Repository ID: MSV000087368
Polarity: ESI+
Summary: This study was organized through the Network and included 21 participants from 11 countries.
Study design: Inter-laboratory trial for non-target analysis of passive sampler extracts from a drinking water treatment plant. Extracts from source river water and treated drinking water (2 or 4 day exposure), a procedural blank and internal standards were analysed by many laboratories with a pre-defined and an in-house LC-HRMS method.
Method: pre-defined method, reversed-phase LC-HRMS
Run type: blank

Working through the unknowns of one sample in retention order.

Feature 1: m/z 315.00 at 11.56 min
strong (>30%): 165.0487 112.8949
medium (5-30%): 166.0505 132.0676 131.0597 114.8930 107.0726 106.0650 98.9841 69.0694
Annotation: By mass alone: 106.0650 C7H8N+.

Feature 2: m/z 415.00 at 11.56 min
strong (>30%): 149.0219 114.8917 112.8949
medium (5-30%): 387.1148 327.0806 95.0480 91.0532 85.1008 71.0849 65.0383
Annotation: Likely inorganic or metal-containing ion. A better scan would help confirm this. Estimated probability 0.78.

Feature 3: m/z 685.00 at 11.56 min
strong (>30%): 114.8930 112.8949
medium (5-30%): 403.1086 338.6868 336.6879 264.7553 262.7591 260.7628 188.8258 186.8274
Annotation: Likely inorganic or metal-containing ion. Estimated probability 0.80.

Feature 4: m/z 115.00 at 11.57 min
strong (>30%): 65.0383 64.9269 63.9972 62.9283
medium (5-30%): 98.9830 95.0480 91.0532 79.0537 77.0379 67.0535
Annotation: No annotation.

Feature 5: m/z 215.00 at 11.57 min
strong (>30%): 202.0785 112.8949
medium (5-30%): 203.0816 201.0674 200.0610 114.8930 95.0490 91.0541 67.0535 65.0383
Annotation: By mass alone: 95.0490 C6H7O+, 91.0541 C7H7+, 65.0383 C5H5+.

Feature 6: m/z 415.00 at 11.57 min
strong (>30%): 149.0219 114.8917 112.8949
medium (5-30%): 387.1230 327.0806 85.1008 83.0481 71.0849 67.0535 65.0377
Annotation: Likely inorganic or metal-containing ion. A better scan would help confirm this. Estimated probability 0.78.

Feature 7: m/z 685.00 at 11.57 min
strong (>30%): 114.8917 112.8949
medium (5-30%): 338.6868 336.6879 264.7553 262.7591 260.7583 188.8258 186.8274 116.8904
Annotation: Likely inorganic or metal-containing ion. Estimated probability 0.80.

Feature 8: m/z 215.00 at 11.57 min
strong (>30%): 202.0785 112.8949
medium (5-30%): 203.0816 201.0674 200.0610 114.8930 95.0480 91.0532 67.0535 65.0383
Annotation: By mass alone: 65.0383 C5H5+.

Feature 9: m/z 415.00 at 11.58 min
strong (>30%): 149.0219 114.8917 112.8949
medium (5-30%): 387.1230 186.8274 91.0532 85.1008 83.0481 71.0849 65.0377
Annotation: Likely inorganic or metal-containing ion. A better scan would help confirm this. Estimated probability 0.78.

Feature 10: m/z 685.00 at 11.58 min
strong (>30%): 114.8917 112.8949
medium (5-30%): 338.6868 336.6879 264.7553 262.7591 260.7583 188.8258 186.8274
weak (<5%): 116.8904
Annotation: Likely inorganic or metal-containing ion. Estimated probability 0.80.

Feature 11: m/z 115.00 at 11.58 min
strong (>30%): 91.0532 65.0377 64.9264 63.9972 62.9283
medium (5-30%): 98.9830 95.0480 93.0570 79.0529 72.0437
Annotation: No confident match or formula.

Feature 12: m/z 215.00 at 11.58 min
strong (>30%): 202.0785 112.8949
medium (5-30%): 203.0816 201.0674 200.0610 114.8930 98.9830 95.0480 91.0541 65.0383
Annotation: By mass alone: 91.0541 C7H7+, 65.0383 C5H5+.

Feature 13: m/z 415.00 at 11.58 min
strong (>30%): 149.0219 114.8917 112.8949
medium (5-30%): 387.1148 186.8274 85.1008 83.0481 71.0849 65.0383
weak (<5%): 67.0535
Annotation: Likely inorganic or metal-containing ion. A better scan would help confirm this. Estimated probability 0.78.

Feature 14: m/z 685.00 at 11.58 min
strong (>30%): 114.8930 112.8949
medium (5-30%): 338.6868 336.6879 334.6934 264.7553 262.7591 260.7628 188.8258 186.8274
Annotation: Likely inorganic or metal-containing ion. Estimated probability 0.80.

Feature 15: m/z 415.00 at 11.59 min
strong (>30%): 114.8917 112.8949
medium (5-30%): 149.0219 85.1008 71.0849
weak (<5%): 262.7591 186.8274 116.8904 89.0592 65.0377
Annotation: Likely inorganic or metal-containing ion. A better scan would help confirm this. Estimated probability 0.78.
